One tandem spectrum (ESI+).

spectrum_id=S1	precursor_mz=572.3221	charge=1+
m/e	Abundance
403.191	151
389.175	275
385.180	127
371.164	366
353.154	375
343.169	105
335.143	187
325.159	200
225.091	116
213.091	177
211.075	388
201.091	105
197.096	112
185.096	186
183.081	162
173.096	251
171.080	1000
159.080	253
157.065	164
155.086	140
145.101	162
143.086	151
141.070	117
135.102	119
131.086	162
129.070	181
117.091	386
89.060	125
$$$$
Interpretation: Tentative composition C32H46NO8+. Estimated probability 0.56. Retention 10.2 min.
Peak assignments: 117.091 C6H13O2+; 129.070 C10H9+; 131.086 C10H11+; 135.102 C6H15O3+; 141.070 C11H9+; 143.086 C11H11+; 145.101 C11H13+; 155.086 C12H11+; 157.065 C11H9O+; 159.080 C11H11O+; 171.080 C12H11O+; 173.096 C12H13O+; 183.081 C13H11O+; 185.096 C13H13O+; 197.096 C14H13O+; 201.091 C13H13O2+; 211.075 C14H11O2+; 213.091 C14H13O2+; 225.091 C15H13O2+

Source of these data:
Source given for the study: environmental samples
MS platform: Q Exactive
Study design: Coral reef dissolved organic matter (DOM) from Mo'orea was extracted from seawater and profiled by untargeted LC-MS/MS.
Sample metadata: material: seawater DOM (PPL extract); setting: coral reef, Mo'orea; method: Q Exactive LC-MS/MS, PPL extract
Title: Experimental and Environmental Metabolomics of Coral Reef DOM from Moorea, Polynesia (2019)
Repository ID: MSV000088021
